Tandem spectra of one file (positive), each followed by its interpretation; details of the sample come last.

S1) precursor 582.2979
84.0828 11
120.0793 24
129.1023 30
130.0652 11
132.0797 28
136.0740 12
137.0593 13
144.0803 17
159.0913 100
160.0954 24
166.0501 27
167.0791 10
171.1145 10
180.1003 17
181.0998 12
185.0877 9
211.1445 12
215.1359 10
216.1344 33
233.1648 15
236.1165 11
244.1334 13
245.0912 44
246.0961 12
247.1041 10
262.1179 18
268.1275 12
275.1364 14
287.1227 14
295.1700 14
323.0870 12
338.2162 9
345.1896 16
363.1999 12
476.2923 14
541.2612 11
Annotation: By mass alone: 159.0913 C10H11N2+, 144.0803 C10H10N+, 132.0797 C9H10N+, 130.0652 C9H8N+, 129.1023 C6H13N2O+. Often a marker: 159.0913 (tryptophan immonium); isomers are possible. Observed at 3.8 min.

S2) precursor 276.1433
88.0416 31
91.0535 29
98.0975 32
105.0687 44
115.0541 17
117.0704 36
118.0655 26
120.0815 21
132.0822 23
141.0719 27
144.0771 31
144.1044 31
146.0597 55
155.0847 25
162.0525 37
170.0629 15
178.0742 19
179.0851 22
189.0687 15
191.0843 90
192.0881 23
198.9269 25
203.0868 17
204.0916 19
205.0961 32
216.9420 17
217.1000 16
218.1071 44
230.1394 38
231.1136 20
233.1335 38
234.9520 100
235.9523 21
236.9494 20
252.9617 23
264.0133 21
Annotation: By mass alone: 115.0541 C9H7+. Observed at 1.8 min.

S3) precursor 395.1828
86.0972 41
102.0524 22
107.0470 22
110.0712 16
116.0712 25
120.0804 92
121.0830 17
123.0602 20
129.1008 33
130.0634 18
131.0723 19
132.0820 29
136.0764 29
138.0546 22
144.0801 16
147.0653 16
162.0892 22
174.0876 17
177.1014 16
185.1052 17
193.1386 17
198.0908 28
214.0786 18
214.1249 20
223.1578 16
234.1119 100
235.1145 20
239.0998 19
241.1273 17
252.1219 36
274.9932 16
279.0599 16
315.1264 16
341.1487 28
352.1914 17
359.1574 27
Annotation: By mass alone: 144.0801 C10H10N+, 138.0546 C7H8NO2+, 120.0804 C8H10N+. Often a marker: 120.0804 (phenylalanine immonium); isomers are possible. Observed at 2.7 min.

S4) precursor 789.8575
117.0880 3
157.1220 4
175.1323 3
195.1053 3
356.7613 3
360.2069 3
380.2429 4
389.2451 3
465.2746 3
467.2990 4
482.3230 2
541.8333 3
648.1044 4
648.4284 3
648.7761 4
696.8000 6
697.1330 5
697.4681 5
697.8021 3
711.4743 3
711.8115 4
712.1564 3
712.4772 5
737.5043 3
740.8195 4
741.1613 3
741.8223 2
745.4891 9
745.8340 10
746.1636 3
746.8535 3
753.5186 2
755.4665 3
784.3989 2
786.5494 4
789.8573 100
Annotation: Neutral losses: HNCO to 746.8535, C6H6 to 711.8115. By mass alone: 157.1220 C9H17O2+. Observed at 10.6 min.

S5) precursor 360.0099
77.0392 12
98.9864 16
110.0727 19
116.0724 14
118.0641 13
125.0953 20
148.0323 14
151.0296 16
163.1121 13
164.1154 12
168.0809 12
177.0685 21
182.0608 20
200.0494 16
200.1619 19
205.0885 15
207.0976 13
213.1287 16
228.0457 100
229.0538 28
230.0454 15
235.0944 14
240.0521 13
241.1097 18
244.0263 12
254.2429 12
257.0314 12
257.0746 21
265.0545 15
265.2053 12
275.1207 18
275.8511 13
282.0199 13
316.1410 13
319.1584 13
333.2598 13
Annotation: By mass alone: 118.0641 C8H8N+. Observed at 4.3 min.

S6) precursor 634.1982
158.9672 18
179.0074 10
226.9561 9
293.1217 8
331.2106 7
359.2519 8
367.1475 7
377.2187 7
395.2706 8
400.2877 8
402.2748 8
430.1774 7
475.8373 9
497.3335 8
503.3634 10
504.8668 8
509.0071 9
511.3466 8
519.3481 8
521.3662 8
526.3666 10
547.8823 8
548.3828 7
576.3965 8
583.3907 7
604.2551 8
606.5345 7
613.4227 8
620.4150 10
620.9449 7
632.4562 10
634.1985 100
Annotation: Ion formula probably C31H32F4N3O5S+. Observed at 11.6 min.

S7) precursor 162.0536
61.9761 5
89.0378 19 C7H5+ loss of C2H3NO2
91.0565 9
97.9585 8
99.0436 9
101.9511 7
106.0645 7 C7H8N+ loss of C2O2
107.0475 6
108.1383 7
108.9958 8
114.1357 8
115.9652 10
116.0480 26
117.0556 13
121.9973 7
131.8498 5
132.0417 7
133.0326 5
133.9773 11
134.9425 7
135.0532 5
137.0592 5
137.8516 5
139.9509 6
144.0436 100 C9H6NO+ loss of H2O
145.0193 12
145.0482 6
146.0506 7
149.0276 6
150.0903 7
151.0269 6
159.0136 5
162.0531 18 C9H8NO2+ precursor
Annotation: C9H8NO2+; most likely C9H7NO2 as [M+H]+. No structure assigned. A better scan would help confirm this. Observed at 1.1 min.
Structure candidates for C9H7NO2 [M+H]+, most likely first: 9% 2,8-Quinolinediol, O=c1ccc2cccc(O)c2[nH]1; 4% quinoline-2,6-diol, Oc1ccc2nc(O)ccc2c1; 87% something else

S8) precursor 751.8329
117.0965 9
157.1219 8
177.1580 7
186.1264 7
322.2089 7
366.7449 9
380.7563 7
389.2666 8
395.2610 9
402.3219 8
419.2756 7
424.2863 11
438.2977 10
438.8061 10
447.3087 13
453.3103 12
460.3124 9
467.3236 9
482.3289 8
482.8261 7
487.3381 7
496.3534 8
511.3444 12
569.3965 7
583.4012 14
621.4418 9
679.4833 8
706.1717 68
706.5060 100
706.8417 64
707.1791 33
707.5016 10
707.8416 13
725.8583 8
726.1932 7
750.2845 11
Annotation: Neutral losses: CO2 to 707.8416. By mass alone: 157.1219 C9H17O2+. Observed at 11.3 min.

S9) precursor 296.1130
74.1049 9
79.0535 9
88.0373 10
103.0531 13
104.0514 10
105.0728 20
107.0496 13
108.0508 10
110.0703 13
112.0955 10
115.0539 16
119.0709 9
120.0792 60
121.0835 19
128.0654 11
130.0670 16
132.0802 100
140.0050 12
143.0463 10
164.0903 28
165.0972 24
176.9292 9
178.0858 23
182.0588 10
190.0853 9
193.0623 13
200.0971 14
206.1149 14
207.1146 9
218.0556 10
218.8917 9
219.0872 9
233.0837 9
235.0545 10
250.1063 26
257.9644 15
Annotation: By mass alone: 132.0802 C9H10N+, 115.0539 C9H7+, 110.0703 C5H8N3+, 79.0535 C6H7+. Observed at 1.1 min.

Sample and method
Source: Mus musculus
Instrument: maXis
This injection: treatment: 3SL in drinking water; time: day after treatment: d13; material: feces; treatment stage: Post-treatment; method: C18 reverse phase, positive ESI LC-MS/MS
